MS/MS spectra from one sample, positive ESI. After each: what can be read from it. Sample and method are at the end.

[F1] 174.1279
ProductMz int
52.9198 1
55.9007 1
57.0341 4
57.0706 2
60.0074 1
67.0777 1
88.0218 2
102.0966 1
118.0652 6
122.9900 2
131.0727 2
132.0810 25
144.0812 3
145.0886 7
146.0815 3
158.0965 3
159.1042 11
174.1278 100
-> [M+H]+ of C12H15N, probably 2,2,4-Trimethyl-1,2-dihydroquinoline, CC1=CC(C)(C)Nc2ccccc21. Retention 182 s.
Possible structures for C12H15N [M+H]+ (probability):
2,2,4-Trimethyl-1,2-dihydroquinoline, CC1=CC(C)(C)Nc2ccccc21 0.75
something else 0.25
Fragment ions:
m/z 174.1278 precursor
m/z 159.1042 C11H13N+•
m/z 158.0965 C11H12N+ loss of CH4
m/z 145.0886 C10H11N+•
m/z 144.0812 C10H10N+ loss of C2H6
m/z 132.0810 C9H10N+ loss of C3H6
m/z 118.0652 C8H8N+ loss of C4H8
m/z 57.0706 C4H9+ loss of C8H7N

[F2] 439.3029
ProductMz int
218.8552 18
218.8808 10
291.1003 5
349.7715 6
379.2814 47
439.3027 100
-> Ion formula probably C23H44NaO6+. Retention 349 s.
Possible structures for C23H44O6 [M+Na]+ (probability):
2-O-[(3r)-3-(acetyloxy)octadecanoyl]-glycerol, CCCCCCCCCCCCCCCC(CC(=O)OC(CO)CO)OC(C)=O 0.15
something else 0.85
Fragment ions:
m/z 439.3027 precursor
m/z 379.2814 C21H40NaO4+ loss of C2H4O2

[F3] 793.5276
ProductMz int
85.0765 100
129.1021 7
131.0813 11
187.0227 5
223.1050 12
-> By mass alone: 131.0813 C5H11N2O2+, 129.1021 C6H13N2O+, 85.0765 C4H9N2+. Retention 366 s.

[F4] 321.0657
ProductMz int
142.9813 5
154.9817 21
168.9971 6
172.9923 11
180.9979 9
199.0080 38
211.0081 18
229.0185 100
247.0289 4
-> Tentative formulas, best first: C12H19O6P2+ (score 0.09, explains 85%). Retention 18 s.

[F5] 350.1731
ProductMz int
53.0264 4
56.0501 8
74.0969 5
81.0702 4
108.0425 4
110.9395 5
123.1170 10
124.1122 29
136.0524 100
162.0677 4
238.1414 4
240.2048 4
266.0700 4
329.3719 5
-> By mass alone: 124.1122 C8H14N+, 123.1170 C9H15+, 56.0501 C3H6N+. Retention 326 s.

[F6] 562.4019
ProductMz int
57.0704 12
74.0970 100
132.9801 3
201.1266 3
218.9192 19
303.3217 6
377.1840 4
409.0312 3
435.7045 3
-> By mass alone: 74.0970 C4H12N+, 57.0704 C4H9+. Retention 383 s.

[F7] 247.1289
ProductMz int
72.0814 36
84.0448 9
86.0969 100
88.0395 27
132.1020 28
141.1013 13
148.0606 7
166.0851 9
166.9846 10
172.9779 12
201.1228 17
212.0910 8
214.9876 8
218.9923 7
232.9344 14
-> Tentatively aspartylleucine, CC(C)CC(NC(=O)C(N)CC(=O)O)C(=O)O or a related isomer (C10H18N2O5, [M+H]+). Class: Carboxylic acids and derivatives. Retention 16 s.
Possible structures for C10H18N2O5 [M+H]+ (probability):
aspartylleucine, CC(C)CC(NC(=O)C(N)CC(=O)O)C(=O)O 0.59
Asp-Ile, CCC(C)C(NC(=O)C(N)CC(=O)O)C(=O)O 0.08
something else 0.33
Fragment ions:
m/z 201.1228 C9H17N2O3+ loss of CH2O2
m/z 148.0606 C5H10NO4+ loss of C5H9NO
m/z 132.1020 C6H14NO2+ loss of C4H5NO3
m/z 88.0395 C3H6NO2+ loss of C7H13NO3
m/z 86.0969 C5H12N+ loss of C5H7NO5
m/z 84.0448 C4H6NO+ loss of C6H13NO4
m/z 72.0814 C4H10N+ loss of C6H9NO5

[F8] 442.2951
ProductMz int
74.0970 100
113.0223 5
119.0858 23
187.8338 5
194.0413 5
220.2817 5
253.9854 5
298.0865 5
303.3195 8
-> Tentative formulas, best first: C27H40NO4+ (score 0.72, explains 48%). If right, neutral C27H39NO4, [M+H]+. If C27H40NO4+: assigned ions: 119.0858 C9H11+, 74.0970 C4H12N+. Retention 344 s.

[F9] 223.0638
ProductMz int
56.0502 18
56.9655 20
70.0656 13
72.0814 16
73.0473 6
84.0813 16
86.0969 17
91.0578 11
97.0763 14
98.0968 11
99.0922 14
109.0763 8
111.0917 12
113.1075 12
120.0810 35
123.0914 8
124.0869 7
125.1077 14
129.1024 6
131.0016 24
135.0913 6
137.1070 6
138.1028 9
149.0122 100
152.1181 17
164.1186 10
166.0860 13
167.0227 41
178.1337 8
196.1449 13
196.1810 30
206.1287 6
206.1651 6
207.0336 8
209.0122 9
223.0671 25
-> By mass alone: 124.0869 C6H10N3+, 120.0810 C8H10N+, 111.0917 C6H11N2+, 109.0763 C6H9N2+, 97.0763 C5H9N2+, 84.0813 C5H10N+, 70.0656 C4H8N+. Commonly read as 120.0810 (phenylalanine immonium), 84.0813 (lysine or pipecolate immonium), though other structures fit. Retention 14 s.

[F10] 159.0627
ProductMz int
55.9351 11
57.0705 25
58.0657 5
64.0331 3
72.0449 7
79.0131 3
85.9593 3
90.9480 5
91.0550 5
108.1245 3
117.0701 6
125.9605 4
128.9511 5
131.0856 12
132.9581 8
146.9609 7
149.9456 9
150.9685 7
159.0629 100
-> Composition C5H12NaO4+; not identified further. This ion alone may not settle the call. Retention 19 s.

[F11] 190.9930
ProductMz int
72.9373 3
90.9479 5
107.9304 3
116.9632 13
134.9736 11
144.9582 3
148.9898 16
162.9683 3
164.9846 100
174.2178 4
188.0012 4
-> Likely inorganic or metal-containing ion. Retention 580 s.

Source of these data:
Source: Escherichia coli
Acquired on: Q Exactive HF
Study design: Pulldown of small molecules binding E. coli CutA from cell extracts of Synechococcus elongatus delta cutA or E. coli wild type. Extracts were incubated with CutA or without protein (control), then extracted with ethyl acetate and analysed by LC-MS.
Run details: material: cell extract; treatment: incubated with E. coli CutA; strain: BW25113; extract: ethyl acetate, resuspended in 50% methanol; genotype: wild type
Data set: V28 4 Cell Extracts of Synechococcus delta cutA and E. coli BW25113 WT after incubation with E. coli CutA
